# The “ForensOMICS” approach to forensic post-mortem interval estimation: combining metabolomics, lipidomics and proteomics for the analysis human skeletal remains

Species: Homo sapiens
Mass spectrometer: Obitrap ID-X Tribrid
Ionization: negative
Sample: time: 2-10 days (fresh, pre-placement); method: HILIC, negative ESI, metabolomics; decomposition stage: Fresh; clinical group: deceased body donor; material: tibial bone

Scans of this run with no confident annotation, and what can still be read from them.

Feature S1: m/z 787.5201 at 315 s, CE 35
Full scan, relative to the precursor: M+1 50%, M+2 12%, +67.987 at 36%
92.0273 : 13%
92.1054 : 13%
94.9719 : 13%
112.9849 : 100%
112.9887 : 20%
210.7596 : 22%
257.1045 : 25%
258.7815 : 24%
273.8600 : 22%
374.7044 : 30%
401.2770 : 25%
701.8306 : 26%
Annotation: Tentative composition C39H77N2NaO10P-. Another ion of the same compound would help confirm this. Confidence 0.72.
Assigned peaks: m/z 112.9849 C2H2NaO4-

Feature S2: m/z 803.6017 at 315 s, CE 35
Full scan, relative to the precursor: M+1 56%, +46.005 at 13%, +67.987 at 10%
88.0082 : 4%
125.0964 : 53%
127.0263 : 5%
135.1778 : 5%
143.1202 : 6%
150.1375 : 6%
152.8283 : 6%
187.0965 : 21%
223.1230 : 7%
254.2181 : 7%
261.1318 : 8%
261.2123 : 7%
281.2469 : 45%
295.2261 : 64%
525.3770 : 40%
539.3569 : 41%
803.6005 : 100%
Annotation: Tentative composition C48H83O9-.
Assigned peaks: m/z 125.0964 C8H13O-; m/z 187.0965 C9H15O4-; m/z 261.1318 C12H21O6-; m/z 281.2469 C18H33O2-; m/z 295.2261 C18H31O3-; m/z 525.3770 C30H53O7-; m/z 539.3569 C30H51O8-; m/z 803.6005 precursor

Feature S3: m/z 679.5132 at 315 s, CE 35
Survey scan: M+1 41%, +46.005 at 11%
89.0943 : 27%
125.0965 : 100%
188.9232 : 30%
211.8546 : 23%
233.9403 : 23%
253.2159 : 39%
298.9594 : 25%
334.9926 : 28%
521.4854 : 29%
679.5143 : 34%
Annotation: Tentative composition C40H71O8-. A better scan would help confirm this. Much of the strong signal is not assigned to this ion.

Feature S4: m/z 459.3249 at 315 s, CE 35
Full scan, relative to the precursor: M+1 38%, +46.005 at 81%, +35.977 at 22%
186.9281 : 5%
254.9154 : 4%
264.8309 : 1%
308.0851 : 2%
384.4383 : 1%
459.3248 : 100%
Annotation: Composition C32H43O2-; not identified further. Another ion of the same compound would help confirm this.

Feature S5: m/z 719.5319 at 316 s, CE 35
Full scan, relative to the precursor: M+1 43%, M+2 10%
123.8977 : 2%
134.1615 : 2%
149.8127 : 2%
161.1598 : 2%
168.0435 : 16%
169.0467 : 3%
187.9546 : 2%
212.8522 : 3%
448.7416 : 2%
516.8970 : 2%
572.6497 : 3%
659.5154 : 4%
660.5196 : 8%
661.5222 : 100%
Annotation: Tentative composition C38H76N2O8P-. A better scan would help confirm this. Confidence 0.72.
Assigned peaks: m/z 661.5222 C36H74N2O6P- loss of C2H2O2

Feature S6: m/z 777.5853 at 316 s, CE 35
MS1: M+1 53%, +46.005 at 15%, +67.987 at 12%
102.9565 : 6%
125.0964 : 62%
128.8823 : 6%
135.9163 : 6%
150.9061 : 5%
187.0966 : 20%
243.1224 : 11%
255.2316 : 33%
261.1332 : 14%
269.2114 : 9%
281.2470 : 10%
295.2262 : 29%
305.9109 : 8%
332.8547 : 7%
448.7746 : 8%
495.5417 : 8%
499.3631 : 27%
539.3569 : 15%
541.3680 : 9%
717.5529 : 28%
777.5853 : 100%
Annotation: Tentative composition C46H81O9-.
Assigned peaks: m/z 125.0964 C8H13O-; m/z 187.0966 C9H15O4-; m/z 243.1224 C12H19O5-; m/z 255.2316 C16H31O2-; m/z 261.1332 C12H21O6-; m/z 269.2114 C16H29O3-; m/z 281.2470 C18H33O2-; m/z 295.2262 C18H31O3-; m/z 499.3631 C28H51O7-; m/z 539.3569 C30H51O8-; m/z 541.3680 C30H53O8-; m/z 777.5853 precursor

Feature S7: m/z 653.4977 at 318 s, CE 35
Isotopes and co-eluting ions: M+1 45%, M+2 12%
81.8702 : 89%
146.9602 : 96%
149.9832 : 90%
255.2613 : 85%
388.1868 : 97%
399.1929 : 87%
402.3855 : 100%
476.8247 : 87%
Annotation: Tentative composition C38H69O8-. A better scan would help confirm this. Much of the strong signal is not assigned to this ion.

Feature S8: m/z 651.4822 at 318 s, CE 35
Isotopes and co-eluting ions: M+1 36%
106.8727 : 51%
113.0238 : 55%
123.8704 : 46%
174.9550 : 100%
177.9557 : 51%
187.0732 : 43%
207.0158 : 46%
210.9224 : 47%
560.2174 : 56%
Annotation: Composition C38H67O8-; not identified further. A better scan would help confirm this. Much of the strong signal is not assigned to this ion.
